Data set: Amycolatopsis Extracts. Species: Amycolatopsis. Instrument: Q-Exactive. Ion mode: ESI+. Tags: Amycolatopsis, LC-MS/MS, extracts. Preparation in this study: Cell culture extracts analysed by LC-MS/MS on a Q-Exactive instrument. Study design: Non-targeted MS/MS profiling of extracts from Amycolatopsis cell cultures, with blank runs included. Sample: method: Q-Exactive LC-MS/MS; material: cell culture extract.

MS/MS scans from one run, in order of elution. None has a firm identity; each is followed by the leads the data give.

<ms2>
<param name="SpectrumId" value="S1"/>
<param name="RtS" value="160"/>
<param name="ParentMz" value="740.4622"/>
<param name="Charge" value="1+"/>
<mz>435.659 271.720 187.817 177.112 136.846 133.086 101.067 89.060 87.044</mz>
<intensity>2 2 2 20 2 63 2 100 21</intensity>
<assignment>"" "" "" "C8H17O4+" "" "C6H13O3+" "" "C4H9O2+" "C4H7O2+"</assignment>
</ms2>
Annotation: [M+NH4]+ of C32H66O17, probably HO-PEG16-OH, OCCOCCOCCOCCOCCOCCOCCOCCOCCOCCOCCOCCOCCOCCOCCOCCO. Likely class: Organooxygen compounds.
Possible structures for C32H66O17 [M+NH4]+ (probability): 83% HO-PEG16-OH, OCCOCCOCCOCCOCCOCCOCCOCCOCCOCCOCCOCCOCCOCCOCCOCCO | 17% none of these

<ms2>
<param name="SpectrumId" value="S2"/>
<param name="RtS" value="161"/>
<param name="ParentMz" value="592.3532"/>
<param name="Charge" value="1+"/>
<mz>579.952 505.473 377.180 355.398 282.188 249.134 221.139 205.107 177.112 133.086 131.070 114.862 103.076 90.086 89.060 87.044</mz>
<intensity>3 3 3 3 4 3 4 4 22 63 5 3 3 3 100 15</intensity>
<assignment>"" "" "" "" "" "" "" "C9H17O5+" "C8H17O4+" "C6H13O3+" "C6H11O3+" "" "" "" "C4H9O2+" "C4H7O2+"</assignment>
</ms2>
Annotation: Ion C25H54NO14+, likely [M+NH4]+ of C25H50O14; structure open. Likely class: Carboxylic acids and derivatives.
Possible structures for C25H50O14 [M+NH4]+ (probability): 13% O=C(O)CCOCCOCCOCCOCCOCCOCCOCCOCCOCCOCCOCCO | 12% O=COCCOCCOCCOCCOCCOCCOCCOCCOCCOCCOCCOCCO (in silico) | 9% COC(=O)COCCOCCOCCOCCOCCOCCOCCOCCOCCOCCOCCO | 66% none of these

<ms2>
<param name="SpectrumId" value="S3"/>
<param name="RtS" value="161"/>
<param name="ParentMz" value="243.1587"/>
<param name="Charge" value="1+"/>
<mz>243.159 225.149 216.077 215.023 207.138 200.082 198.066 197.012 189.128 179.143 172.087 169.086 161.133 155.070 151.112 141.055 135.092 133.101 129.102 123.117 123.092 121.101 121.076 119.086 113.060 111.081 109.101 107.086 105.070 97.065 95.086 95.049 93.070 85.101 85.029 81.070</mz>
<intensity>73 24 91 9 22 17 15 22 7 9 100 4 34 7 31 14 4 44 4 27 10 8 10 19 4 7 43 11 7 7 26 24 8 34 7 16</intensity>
<assignment>"C13H23O4+ precursor" "C13H21O3+" "" "" "C13H19O2+" "" "" "" "C13H17O+" "C12H19O+" "" "" "C12H17+" "C8H11O3+" "C10H15O+" "C7H9O3+" "" "C10H13+" "" "C9H15+" "" "C9H13+" "" "C9H11+" "" "C7H11O+" "C8H13+" "C8H11+" "C8H9+" "C6H9O+" "C7H11+" "C6H7O+" "C7H9+" "C6H13+" "C4H5O2+" "C6H9+"</assignment>
</ms2>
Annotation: Composition C13H23O4+; not identified further.

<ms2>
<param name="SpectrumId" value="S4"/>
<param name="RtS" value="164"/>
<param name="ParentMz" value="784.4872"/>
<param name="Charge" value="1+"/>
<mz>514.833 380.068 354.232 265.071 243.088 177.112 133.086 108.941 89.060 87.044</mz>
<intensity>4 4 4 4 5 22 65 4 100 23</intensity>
<assignment>"" "" "" "C13H13O6+" "C11H15O6+" "C8H17O4+" "C6H13O3+" "" "C4H9O2+" "C4H7O2+"</assignment>
</ms2>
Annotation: [M+NH4]+ of C34H70O18, probably HO-PEG17-OH, OCCOCCOCCOCCOCCOCCOCCOCCOCCOCCOCCOCCOCCOCCOCCOCCOCCO. Likely class: Organooxygen compounds.
Possible structures for C34H70O18 [M+NH4]+ (probability): 86% HO-PEG17-OH, OCCOCCOCCOCCOCCOCCOCCOCCOCCOCCOCCOCCOCCOCCOCCOCCOCCO | 14% none of these

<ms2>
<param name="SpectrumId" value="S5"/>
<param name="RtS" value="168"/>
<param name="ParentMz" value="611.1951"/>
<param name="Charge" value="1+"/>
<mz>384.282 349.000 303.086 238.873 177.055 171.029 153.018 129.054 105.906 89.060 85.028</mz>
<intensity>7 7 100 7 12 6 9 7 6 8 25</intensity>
<assignment>"" "" "C16H15O6+" "" "C10H9O3+" "C7H7O5+" "C7H5O4+" "C6H9O3+" "" "C4H9O2+" "C4H5O2+"</assignment>
</ms2>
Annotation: [M+H]+ of C28H34O15; probably Hesperidin, COc1ccc(C2CC(=O)c3c(O)cc(OC4OC(COC5OC(C)C(O)C(O)C5O)C(O)C(O)C4O)cc3O2)cc1O or a near isomer. Likely class: Flavonoids.
Possible structures for C28H34O15 [M+H]+ (probability): 49% Hesperidin, COc1ccc(C2CC(=O)c3c(O)cc(OC4OC(COC5OC(C)C(O)C(O)C5O)C(O)C(O)C4O)cc3O2)cc1O | 6% Neohesperidin, COc1ccc(C2CC(=O)c3c(O)cc(OC4OC(CO)C(O)C(O)C4OC4OC(C)C(O)C(O)C4O)cc3O2)cc1O | 45% none of these

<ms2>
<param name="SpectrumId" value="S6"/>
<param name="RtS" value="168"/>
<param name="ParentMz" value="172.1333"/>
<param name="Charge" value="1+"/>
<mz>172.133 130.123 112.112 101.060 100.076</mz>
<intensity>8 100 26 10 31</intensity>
<assignment>"C9H18NO2+ precursor" "C7H16NO+" "C7H14N+" "C5H9O2+" "C5H10NO+"</assignment>
</ms2>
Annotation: Ion C9H18NO2+, likely [M+H]+ of C9H17NO2; structure open.

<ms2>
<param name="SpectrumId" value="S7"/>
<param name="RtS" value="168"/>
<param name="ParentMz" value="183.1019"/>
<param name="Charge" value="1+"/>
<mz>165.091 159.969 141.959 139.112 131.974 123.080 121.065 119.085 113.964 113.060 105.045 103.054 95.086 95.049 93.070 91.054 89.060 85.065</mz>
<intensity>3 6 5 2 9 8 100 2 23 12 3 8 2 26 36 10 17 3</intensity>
<assignment>"" "" "" "" "" "C8H11O+" "C8H9O+" "" "" "C6H9O2+" "" "C8H7+" "" "C6H7O+" "C7H9+" "C7H7+" "C4H9O2+" ""</assignment>
</ms2>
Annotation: [M+H]+ of C10H14O3; best candidate, uncertain: 2-(2-phenoxyethoxy)ethanol, OCCOCCOc1ccccc1.
Possible structures for C10H14O3 [M+H]+ (probability): 67% 2-(2-phenoxyethoxy)ethanol, OCCOCCOc1ccccc1 | 33% none of these

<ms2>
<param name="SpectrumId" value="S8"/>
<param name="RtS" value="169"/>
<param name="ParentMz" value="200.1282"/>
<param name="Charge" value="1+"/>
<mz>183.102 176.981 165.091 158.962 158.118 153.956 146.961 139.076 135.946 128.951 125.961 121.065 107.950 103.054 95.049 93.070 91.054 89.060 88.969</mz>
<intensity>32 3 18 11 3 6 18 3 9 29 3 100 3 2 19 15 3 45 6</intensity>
<assignment>"C10H15O3+" "" "C10H13O2+" "" "" "" "" "" "" "" "" "C8H9O+" "" "" "C6H7O+" "C7H9+" "" "C4H9O2+" ""</assignment>
</ms2>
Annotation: [M+NH4]+ of C10H14O3; best candidate, uncertain: 2-(2-phenoxyethoxy)ethanol, OCCOCCOc1ccccc1.
Possible structures for C10H14O3 [M+NH4]+ (probability): 65% 2-(2-phenoxyethoxy)ethanol, OCCOCCOc1ccccc1 | 35% none of these

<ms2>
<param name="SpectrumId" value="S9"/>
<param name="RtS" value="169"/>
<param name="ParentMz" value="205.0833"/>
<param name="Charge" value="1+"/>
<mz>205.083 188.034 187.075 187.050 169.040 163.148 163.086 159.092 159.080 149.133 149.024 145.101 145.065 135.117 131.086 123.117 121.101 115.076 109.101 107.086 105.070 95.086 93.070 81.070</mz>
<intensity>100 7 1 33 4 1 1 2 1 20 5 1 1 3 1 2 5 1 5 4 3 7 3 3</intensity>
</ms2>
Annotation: Composition C10H14NaO3+; not identified further. Another ion of the same compound would help confirm this.

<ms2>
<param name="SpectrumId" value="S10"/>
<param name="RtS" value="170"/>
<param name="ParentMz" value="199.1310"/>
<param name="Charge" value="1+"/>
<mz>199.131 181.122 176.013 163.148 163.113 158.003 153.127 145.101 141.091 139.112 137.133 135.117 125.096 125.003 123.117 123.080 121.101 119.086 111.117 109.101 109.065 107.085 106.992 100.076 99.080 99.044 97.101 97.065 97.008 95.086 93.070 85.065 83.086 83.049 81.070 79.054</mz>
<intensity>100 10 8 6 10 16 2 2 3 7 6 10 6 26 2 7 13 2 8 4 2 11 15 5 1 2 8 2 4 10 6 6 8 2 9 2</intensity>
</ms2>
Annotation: Small ions: 137.133 C10H17+, 135.117 C10H15+, 111.117 C8H15+, 109.101 C8H13+, 107.085 C8H11+, 97.101 C7H13+, 93.070 C7H9+.

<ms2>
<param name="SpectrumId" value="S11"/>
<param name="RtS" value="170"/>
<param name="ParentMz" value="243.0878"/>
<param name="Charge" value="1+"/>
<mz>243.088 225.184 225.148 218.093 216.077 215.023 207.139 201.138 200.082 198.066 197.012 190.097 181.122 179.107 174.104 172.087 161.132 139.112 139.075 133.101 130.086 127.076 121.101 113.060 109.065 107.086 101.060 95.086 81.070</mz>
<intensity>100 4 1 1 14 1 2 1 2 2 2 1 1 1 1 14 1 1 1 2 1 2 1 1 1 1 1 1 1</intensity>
<assignment>"C12H11N4O2+ precursor" "" "" "" "C11H10N3O2+" "" "" "" "C11H10N3O+" "C11H8N3O+" "" "" "" "" "" "C10H10N3+" "" "" "" "" "" "" "" "" "" "" "" "" ""</assignment>
</ms2>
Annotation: [M+H]+ of C12H10N4O2, probably lumichrome, Cc1cc2nc3[nH]c(=O)[nH]c(=O)c3nc2cc1C. Likely class: Pteridines and derivatives.
Possible structures for C12H10N4O2 [M+H]+ (probability): 85% lumichrome, Cc1cc2nc3[nH]c(=O)[nH]c(=O)c3nc2cc1C | 15% none of these

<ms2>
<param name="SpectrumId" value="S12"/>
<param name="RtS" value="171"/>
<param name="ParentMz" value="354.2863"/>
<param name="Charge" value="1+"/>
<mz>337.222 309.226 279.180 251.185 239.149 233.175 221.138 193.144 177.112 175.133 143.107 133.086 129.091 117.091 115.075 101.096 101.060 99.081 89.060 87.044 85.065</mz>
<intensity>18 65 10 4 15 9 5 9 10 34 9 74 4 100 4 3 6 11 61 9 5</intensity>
<assignment>"" "C15H33O6+" "" "C12H27O5+" "C10H23O6+" "" "" "C9H21O4+" "C8H17O4+" "C9H19O3+" "C8H15O2+" "C6H13O3+" "C7H13O2+" "C6H13O2+" "" "" "C5H9O2+" "C6H11O+" "C4H9O2+" "C4H7O2+" "C5H9O+"</assignment>
</ms2>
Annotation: Ion C17H40NO6+, likely [M+NH4]+ of C17H36O6; structure open.
Possible structures for C17H36O6 [M+NH4]+ (probability): 12% CCOCC(C)OCC(C)OCC(C)OCC(C)OCC(C)O | 5% CCOC(C)COC(C)COC(C)COC(C)COC(C)CO | 83% none of these

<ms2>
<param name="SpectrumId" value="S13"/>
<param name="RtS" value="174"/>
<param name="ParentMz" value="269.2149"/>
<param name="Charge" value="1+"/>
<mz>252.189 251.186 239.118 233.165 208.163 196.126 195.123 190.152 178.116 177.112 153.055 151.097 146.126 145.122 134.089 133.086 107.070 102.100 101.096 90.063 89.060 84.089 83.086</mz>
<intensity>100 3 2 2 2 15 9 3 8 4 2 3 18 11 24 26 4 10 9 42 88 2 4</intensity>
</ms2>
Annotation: Ion formula probably C12H30NO5+. What was isolated is the M+1 isotope of that ion.

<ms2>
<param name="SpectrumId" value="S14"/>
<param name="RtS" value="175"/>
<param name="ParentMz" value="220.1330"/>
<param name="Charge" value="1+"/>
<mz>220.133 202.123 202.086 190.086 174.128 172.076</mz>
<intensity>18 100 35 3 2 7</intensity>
<assignment>"C13H18NO2+ precursor" "C13H16NO+" "" "" "" "C11H10NO+"</assignment>
</ms2>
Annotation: Ion C13H18NO2+, likely [M+H]+ of C13H17NO2; structure open.

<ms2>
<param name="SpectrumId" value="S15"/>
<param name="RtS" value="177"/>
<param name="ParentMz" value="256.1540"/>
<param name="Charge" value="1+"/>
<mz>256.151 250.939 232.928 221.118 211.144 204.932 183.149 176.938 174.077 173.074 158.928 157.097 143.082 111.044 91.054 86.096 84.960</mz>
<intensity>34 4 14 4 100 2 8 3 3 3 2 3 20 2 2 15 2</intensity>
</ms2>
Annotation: Ion formula probably C13H22NO4+. This spectrum alone may not be enough to confirm it. Some main peaks are unassigned, so the spectrum may be mixed.

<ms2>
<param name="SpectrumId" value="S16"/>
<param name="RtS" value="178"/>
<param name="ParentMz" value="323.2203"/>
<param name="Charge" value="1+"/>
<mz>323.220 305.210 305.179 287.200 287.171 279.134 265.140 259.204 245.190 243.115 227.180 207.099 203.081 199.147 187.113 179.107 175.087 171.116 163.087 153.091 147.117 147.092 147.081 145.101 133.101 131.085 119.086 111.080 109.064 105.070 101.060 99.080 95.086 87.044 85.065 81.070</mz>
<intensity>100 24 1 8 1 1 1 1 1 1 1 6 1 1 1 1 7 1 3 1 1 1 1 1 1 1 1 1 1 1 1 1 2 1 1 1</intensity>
<assignment>"C19H31O4+ precursor" "C19H29O3+" "" "C19H27O2+" "" "" "" "" "" "" "C17H23+" "" "" "" "" "C11H15O2+" "" "C13H15+" "" "" "C11H15+" "" "" "C11H13+" "C10H13+" "" "C9H11+" "C7H11O+" "" "C8H9+" "" "" "C7H11+" "" "C5H9O+" "C6H9+"</assignment>
</ms2>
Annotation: Ion formula probably C19H31O4+.
